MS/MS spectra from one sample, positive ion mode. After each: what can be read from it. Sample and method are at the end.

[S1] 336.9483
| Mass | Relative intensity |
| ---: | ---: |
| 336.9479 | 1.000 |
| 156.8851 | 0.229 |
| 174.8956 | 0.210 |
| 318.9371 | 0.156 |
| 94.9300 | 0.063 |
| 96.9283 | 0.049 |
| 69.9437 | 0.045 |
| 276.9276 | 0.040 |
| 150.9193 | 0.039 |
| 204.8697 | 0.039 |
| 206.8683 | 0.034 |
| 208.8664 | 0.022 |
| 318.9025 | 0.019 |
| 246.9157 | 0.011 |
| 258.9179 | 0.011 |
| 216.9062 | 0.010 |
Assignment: Likely inorganic or metal-containing ion. Estimated probability 0.80. Energy setting: 27.5.

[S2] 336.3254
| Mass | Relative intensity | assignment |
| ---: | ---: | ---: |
| 81.0704 | 1.000 | C6H9+ |
| 95.0859 | 0.962 | C7H11+ |
| 69.0705 | 0.927 | C5H9+ |
| 319.2992 | 0.801 | C22H39O+ |
| 67.0549 | 0.631 | C5H7+ |
| 55.0550 | 0.613 | C4H7+ |
| 83.0861 | 0.606 | C6H11+ |
| 336.3258 | 0.576 | C22H42NO+ (precursor) |
| 109.1014 | 0.533 | C8H13+ |
| 97.1015 | 0.448 | C7H13+ |
| 57.0706 | 0.316 | C4H9+ |
| 123.1168 | 0.273 | C9H15+ |
| 301.2885 | 0.266 | C22H37+ |
| 93.0703 | 0.257 | C7H9+ |
| 121.1012 | 0.200 | C9H13+ |
| 135.1166 | 0.194 | C10H15+ |
| 107.0857 | 0.190 | C8H11+ |
| 79.0548 | 0.174 | C6H7+ |
| 71.0862 | 0.162 | C5H11+ |
| 100.0761 | 0.145 | C5H10NO+ |
| 111.1172 | 0.143 | C8H15+ |
| 133.1011 | 0.142 | C10H13+ |
| 119.0857 | 0.133 | C9H11+ |
| 97.0652 | 0.131 | C6H9O+ |
| 137.1324 | 0.129 | C10H17+ |
| 105.0701 | 0.122 | C8H9+ |
| 91.0545 | 0.121 | C7H7+ |
| 149.1324 | 0.104 | C11H17+ |
| 147.1165 | 0.097 | C11H15+ |
| 114.0917 | 0.093 | C6H12NO+ |
| 161.1316 | 0.088 |  |
| 111.0807 | 0.084 | C7H11O+ |
| 85.1017 | 0.082 | C6H13+ |
| 320.3018 | 0.082 |  |
| 128.1068 | 0.080 | C7H14NO+ |
| 151.0964 | 0.077 |  |
Assignment: A weak lead: FA 22:2 amide, C22H41NO, [M+H]+. Estimated probability 0.61. Energy setting: 27.5.

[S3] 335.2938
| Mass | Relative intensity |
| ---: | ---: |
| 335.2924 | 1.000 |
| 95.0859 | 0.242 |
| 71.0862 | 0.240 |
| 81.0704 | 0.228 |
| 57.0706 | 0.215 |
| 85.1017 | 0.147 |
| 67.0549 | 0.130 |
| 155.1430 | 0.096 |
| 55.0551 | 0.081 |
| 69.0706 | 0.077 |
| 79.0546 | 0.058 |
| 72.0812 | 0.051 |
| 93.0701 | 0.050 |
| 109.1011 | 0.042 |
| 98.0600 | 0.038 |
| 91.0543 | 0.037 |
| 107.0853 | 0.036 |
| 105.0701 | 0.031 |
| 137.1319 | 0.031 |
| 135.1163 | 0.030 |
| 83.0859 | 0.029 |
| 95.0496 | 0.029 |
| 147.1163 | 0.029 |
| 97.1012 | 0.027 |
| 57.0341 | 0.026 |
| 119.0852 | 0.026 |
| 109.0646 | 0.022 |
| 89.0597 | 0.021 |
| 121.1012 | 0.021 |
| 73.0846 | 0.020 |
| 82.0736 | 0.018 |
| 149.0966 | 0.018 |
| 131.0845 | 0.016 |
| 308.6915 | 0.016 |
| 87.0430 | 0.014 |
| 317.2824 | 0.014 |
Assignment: Low-mass fragments fit 155.1430 C10H19O+, 149.0966 C10H13O+, 147.1163 C11H15+, 121.1012 C9H13+, 119.0852 C9H11+, 109.1011 C8H13+, 109.0646 C7H9O+, 107.0853 C8H11+, 105.0701 C8H9+, 98.0600 C5H8NO+, 97.1012 C7H13+, 95.0859 C7H11+, 95.0496 C6H7O+, 93.0701 C7H9+, 91.0543 C7H7+, 89.0597 C4H9O2+, 85.1017 C6H13+, 83.0859 C6H11+, 81.0704 C6H9+, 79.0546 C6H7+, 72.0812 C4H10N+, 71.0862 C5H11+, 69.0706 C5H9+, 67.0549 C5H7+, 57.0341 C3H5O+. Commonly read as 91.0543 (benzyl or tropylium), though other structures fit. No confident formula. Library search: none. Energy setting: 27.5.

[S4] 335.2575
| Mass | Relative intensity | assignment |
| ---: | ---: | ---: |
| 335.2574 | 1.000 | C21H35O3+ (precursor) |
| 67.0549 | 0.713 | C5H7+ |
| 81.0704 | 0.590 | C6H9+ |
| 95.0860 | 0.553 | C7H11+ |
| 93.0703 | 0.370 | C7H9+ |
| 79.0548 | 0.287 | C6H7+ |
| 109.1015 | 0.178 | C8H13+ |
| 107.0859 | 0.176 | C8H11+ |
| 57.0343 | 0.165 | C3H5O+ |
| 69.0706 | 0.158 | C5H9+ |
| 121.1012 | 0.151 | C9H13+ |
| 91.0547 | 0.141 | C7H7+ |
| 55.0550 | 0.140 | C4H7+ |
| 105.0702 | 0.106 | C8H9+ |
| 135.1167 | 0.104 | C10H15+ |
| 119.0856 | 0.077 | C9H11+ |
| 261.2206 | 0.068 | C18H29O+ |
| 123.1170 | 0.064 | C9H15+ |
| 83.0861 | 0.063 | C6H11+ |
| 131.0853 | 0.060 | C10H11+ |
| 133.1012 | 0.056 | C10H13+ |
| 149.1323 | 0.056 | C11H17+ |
| 147.1160 | 0.047 | C11H15+ |
| 145.1014 | 0.046 | C11H13+ |
| 117.0701 | 0.045 | C9H9+ |
| 161.1322 | 0.042 | C12H17+ |
| 95.0495 | 0.032 | C6H7O+ |
| 65.0392 | 0.031 | C5H5+ |
| 173.1326 | 0.031 | C13H17+ |
| 97.0651 | 0.030 | C6H9O+ |
Assignment: A weak lead: MG 18:3, C21H36O4, [M+H-H2O]+. Estimated probability 0.60. Energy setting: 27.5.

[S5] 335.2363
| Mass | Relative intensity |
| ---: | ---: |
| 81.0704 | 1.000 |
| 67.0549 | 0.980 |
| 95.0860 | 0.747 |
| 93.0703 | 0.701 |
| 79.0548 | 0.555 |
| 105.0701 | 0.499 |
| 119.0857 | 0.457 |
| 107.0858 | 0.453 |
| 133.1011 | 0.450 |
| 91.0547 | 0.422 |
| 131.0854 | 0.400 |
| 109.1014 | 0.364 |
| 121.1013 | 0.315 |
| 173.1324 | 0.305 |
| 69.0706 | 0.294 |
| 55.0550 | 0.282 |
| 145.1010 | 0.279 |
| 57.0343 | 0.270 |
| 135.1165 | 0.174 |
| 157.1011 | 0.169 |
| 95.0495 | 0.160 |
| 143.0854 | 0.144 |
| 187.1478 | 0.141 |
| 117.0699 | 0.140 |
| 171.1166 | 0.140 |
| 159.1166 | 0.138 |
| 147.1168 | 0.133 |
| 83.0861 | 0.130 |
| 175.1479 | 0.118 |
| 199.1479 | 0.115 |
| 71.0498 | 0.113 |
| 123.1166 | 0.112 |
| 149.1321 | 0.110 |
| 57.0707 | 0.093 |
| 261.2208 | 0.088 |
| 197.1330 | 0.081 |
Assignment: Formula candidates: C24H31O+ 0.87. Assuming C24H31O+: fragments: 199.1479 C15H19+, 197.1330 C15H17+, 187.1478 C14H19+, 175.1479 C13H19+, 173.1324 C13H17+, 171.1166 C13H15+, 159.1166 C12H15+, 157.1011 C12H13+, 149.1321 C11H17+, 147.1168 C11H15+, 145.1010 C11H13+, 143.0854 C11H11+, 135.1165 C10H15+, 133.1011 C10H13+, 131.0854 C10H11+, 123.1166 C9H15+, 121.1013 C9H13+, 119.0857 C9H11+, 117.0699 C9H9+, 109.1014 C8H13+, 107.0858 C8H11+, 105.0701 C8H9+, 95.0860 C7H11+, 95.0495 C6H7O+, 93.0703 C7H9+, 91.0547 C7H7+, 83.0861 C6H11+, 81.0704 C6H9+, 79.0548 C6H7+, 71.0498 C4H7O+, 69.0706 C5H9+, 67.0549 C5H7+, 57.0707 C4H9+, 57.0343 C3H5O+, 55.0550 C4H7+. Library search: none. Energy setting: 27.5.

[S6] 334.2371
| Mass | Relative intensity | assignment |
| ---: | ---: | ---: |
| 334.2373 | 1.000 | C20H32NO3+ (precursor) |
| 137.0596 | 0.690 | C8H9O2+ |
| 91.0547 | 0.429 | C7H7+ |
| 198.1851 | 0.275 | C12H24NO+ |
| 119.0493 | 0.216 | C8H7O+ |
| 82.0658 | 0.044 | C5H8N+ |
| 81.0705 | 0.043 | C6H9+ |
| 109.0651 | 0.029 | C7H9O+ |
Assignment: C20H32NO3+; most likely C20H31NO3 as [M+H]+. No structure assigned. Likely class: Phenols. Estimated probability 0.84. Energy setting: 27.5.
Candidates for C20H31NO3 [M+H]+, with the chance of each: CCCCCCCCCC(=O)C=CNCCc1ccc(O)c(O)c1 (in silico): 19%; other: 81%

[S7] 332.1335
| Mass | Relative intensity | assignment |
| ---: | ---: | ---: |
| 108.0810 | 1.000 | C7H10N+ |
| 152.0704 | 0.738 | C8H10NO2+ |
| 332.1335 | 0.685 | C14H22NO8+ (precursor) |
| 314.1230 | 0.364 | C14H20NO7+ |
| 124.0758 | 0.132 | C7H10NO+ |
| 136.0755 | 0.132 | C8H10NO+ |
| 170.0809 | 0.109 | C8H12NO3+ |
| 134.0600 | 0.105 | C8H8NO+ |
| 85.0288 | 0.073 | C4H5O2+ |
| 69.0342 | 0.063 | C4H5O+ |
| 106.0654 | 0.049 | C7H8N+ |
| 97.0288 | 0.043 | C5H5O2+ |
| 123.0679 | 0.040 |  |
Assignment: [M+H]+ of C14H21NO8; a weak lead is Pyridoxine + O-Hex, Cc1ncc(COC2OC(CO)C(O)C(O)C2O)c(CO)c1O or something close to it. Likely class: Pyridines and derivatives. Estimated probability 0.68. Energy setting: 27.5.
Candidates for C14H21NO8 [M+H]+, with the chance of each: Pyridoxine + O-Hex, Cc1ncc(COC2OC(CO)C(O)C(O)C2O)c(CO)c1O: 24%; Cc1ncc(COCC2OC(O)C(O)C(O)C2O)c(CO)c1O: 6%; Cc1ncc(COC2(CO)OC(CO)C(O)C2O)c(CO)c1O: 4%; other: 66%

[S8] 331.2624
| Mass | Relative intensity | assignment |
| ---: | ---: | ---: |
| 98.9844 | 1.000 |  |
| 331.2628 | 0.646 | C22H35O2+ (precursor) |
| 71.0861 | 0.252 | C5H11+ |
| 69.0705 | 0.250 | C5H9+ |
| 95.0858 | 0.239 | C7H11+ |
| 81.0704 | 0.220 | C6H9+ |
| 57.0706 | 0.212 | C4H9+ |
| 177.1271 | 0.208 | C12H17O+ |
| 263.2003 | 0.204 | C17H27O2+ |
| 159.1165 | 0.203 | C12H15+ |
| 91.0545 | 0.139 | C7H7+ |
| 313.2514 | 0.135 |  |
| 85.1016 | 0.130 | C6H13+ |
| 105.0701 | 0.127 | C8H9+ |
| 67.0549 | 0.119 | C5H7+ |
| 275.2000 | 0.099 | C18H27O2+ |
| 176.9886 | 0.094 |  |
| 131.0852 | 0.093 | C10H11+ |
| 155.1429 | 0.090 | C10H19O+ |
| 93.0702 | 0.089 | C7H9+ |
| 107.0858 | 0.088 | C8H11+ |
| 117.0700 | 0.084 | C9H9+ |
| 135.1169 | 0.078 | C10H15+ |
| 161.0954 | 0.067 | C11H13O+ |
| 289.2164 | 0.065 | C19H29O2+ |
| 79.0547 | 0.062 | C6H7+ |
| 55.0550 | 0.060 | C4H7+ |
| 119.0855 | 0.055 | C9H11+ |
| 121.0650 | 0.055 | C8H9O+ |
| 145.1008 | 0.053 | C11H13+ |
| 174.9920 | 0.050 |  |
| 109.1014 | 0.046 | C8H13+ |
| 116.9948 | 0.045 |  |
| 123.0437 | 0.045 | C7H7O2+ |
| 83.0860 | 0.043 | C6H11+ |
| 133.1010 | 0.042 | C10H13+ |
Assignment: Composition C22H35O2+; not identified further. Estimated probability 0.93. Energy setting: 27.5.

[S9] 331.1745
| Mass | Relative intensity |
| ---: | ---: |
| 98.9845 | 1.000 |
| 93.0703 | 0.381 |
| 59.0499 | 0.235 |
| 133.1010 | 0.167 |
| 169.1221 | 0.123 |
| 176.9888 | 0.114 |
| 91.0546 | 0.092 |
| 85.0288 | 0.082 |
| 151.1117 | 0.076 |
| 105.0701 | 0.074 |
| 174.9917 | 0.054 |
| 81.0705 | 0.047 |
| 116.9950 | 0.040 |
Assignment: Neutral losses: C6H10O5 to 169.1221. Low-mass fragments fit 151.1117 C10H15O+, 133.1010 C10H13+, 105.0701 C8H9+, 93.0703 C7H9+, 91.0546 C7H7+, 85.0288 C4H5O2+. No confident formula. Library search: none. Energy setting: 27.5.

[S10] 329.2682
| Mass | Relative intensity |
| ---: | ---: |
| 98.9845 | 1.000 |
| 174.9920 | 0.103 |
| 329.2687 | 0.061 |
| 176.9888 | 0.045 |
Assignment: Ion formula probably C19H37O4+. Much of the strong signal is not assigned to this ion. Energy setting: 27.5.

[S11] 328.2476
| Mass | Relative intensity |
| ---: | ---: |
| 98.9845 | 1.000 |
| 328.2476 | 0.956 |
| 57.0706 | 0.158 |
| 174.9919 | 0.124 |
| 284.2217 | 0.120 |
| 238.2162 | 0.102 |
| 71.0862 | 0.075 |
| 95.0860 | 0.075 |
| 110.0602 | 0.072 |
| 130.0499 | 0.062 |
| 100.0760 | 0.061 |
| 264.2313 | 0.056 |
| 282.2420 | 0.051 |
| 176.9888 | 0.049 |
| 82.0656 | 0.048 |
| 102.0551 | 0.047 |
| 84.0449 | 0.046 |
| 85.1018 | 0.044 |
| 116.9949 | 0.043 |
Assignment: C18H34NO4+; most likely C18H33NO4 as [M+H]+. No structure assigned. Energy setting: 27.5.

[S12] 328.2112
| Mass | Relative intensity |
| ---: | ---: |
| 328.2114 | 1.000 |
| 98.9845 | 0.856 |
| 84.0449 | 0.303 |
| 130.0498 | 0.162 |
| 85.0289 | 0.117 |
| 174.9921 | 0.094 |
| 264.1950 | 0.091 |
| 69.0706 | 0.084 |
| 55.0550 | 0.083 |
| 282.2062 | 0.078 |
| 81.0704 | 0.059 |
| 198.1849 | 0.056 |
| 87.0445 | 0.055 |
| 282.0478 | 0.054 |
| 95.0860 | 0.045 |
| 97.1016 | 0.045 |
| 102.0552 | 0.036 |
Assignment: Ion formula probably C17H30NO5+. Energy setting: 27.5.

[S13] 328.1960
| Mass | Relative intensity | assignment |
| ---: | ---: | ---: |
| 98.9845 | 1.000 |  |
| 73.0654 | 0.595 | C4H9O+ |
| 149.1171 | 0.465 | C7H17O3+ |
| 59.0499 | 0.352 | C3H7O+ |
| 174.9921 | 0.111 |  |
| 85.0289 | 0.074 | C4H5O2+ |
| 117.0911 | 0.073 | C6H13O2+ |
| 131.1065 | 0.068 | C7H15O2+ |
| 311.0907 | 0.063 |  |
| 176.9891 | 0.043 |  |
Assignment: C13H30NO8+; most likely C13H26O8 as [M+NH4]+. No structure assigned. Estimated probability 0.97. Energy setting: 27.5.

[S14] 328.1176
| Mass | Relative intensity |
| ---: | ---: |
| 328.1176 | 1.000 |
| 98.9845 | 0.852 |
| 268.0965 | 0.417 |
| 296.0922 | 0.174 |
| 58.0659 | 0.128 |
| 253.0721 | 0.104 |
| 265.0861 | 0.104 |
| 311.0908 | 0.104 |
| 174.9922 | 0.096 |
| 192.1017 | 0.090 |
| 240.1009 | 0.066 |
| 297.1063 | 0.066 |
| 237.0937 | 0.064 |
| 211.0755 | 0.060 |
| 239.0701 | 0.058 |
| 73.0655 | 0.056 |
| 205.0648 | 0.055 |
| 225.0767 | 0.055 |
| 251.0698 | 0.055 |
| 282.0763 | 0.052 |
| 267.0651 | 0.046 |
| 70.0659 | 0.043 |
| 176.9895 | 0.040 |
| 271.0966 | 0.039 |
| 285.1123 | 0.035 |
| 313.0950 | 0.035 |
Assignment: Ion formula probably C18H18NO5+. Energy setting: 27.5.

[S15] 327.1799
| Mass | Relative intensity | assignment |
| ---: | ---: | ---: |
| 309.1692 | 1.000 | C17H25O5+ |
| 98.9845 | 0.601 |  |
| 327.1797 | 0.491 | C17H27O6+ (precursor) |
| 93.0339 | 0.165 | C6H5O+ |
| 174.9921 | 0.090 |  |
| 291.1588 | 0.088 | C17H23O4+ |
| 181.0494 | 0.079 | C9H9O4+ |
| 55.0550 | 0.074 | C4H7+ |
| 193.0494 | 0.072 |  |
| 65.0393 | 0.064 | C5H5+ |
| 79.0548 | 0.061 | C6H7+ |
| 69.0705 | 0.054 | C5H9+ |
| 163.0390 | 0.053 | C9H7O3+ |
| 91.0547 | 0.052 | C7H7+ |
| 71.0134 | 0.050 | C3H3O2+ |
| 81.0705 | 0.045 | C6H9+ |
| 195.0653 | 0.045 | C10H11O4+ |
| 135.0436 | 0.042 | C8H7O2+ |
| 67.0549 | 0.040 | C5H7+ |
Assignment: Ion formula probably C17H27O6+. Estimated probability 0.83. Energy setting: 27.5.

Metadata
Study organism: Houttuynia cordata
Acquired on: Q Exactive
Dataset: Reference metabolome of Houttuynia cordata, several tissues, redundant spectra removed
